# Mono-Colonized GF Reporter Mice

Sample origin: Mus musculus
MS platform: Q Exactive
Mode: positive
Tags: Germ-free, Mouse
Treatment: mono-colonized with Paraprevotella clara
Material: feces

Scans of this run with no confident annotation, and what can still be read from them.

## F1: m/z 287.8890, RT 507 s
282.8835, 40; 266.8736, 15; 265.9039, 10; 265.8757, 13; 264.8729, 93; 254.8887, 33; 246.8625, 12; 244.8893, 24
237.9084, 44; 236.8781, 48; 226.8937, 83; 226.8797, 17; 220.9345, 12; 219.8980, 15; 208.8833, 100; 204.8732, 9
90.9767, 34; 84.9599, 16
Reads as inorganic or metal-containing ion.

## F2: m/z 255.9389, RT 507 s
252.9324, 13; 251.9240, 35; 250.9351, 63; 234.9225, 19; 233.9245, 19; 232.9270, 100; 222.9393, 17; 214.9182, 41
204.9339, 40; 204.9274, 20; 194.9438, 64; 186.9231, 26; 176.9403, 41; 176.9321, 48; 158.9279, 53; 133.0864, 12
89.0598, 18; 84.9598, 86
Reads as inorganic or metal-containing ion.

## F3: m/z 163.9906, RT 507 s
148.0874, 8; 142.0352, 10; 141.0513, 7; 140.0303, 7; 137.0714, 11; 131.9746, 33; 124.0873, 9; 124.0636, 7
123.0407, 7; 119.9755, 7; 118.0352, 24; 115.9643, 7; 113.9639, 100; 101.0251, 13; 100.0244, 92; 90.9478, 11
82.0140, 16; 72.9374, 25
Likely iron adduct ion: FeC5H6N3+.

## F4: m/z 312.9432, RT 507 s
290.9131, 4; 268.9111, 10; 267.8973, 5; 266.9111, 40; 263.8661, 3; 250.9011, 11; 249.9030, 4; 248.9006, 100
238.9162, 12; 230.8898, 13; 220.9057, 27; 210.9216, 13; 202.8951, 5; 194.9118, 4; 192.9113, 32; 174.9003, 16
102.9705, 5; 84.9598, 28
Reads as inorganic or metal-containing ion.

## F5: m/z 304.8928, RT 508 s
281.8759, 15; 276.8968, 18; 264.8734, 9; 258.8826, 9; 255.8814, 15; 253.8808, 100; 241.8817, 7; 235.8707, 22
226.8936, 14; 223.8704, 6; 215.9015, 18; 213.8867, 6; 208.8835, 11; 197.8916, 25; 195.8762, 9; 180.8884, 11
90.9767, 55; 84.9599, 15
Reads as inorganic or metal-containing ion.

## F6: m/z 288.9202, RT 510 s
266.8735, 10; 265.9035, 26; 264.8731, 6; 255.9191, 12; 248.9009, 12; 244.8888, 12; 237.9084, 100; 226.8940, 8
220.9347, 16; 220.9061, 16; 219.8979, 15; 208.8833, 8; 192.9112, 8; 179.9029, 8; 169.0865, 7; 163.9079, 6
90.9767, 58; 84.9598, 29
Reads as inorganic or metal-containing ion.

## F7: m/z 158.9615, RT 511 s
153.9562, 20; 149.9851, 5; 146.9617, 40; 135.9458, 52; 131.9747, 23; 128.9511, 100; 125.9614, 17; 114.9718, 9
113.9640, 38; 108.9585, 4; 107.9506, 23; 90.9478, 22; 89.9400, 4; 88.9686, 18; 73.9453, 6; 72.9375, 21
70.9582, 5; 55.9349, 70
Reads as inorganic or metal-containing ion.

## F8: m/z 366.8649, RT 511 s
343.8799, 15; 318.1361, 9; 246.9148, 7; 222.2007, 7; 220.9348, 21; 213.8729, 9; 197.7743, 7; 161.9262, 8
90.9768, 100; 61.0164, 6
Reads as inorganic or metal-containing ion. This scan alone may not settle the call.
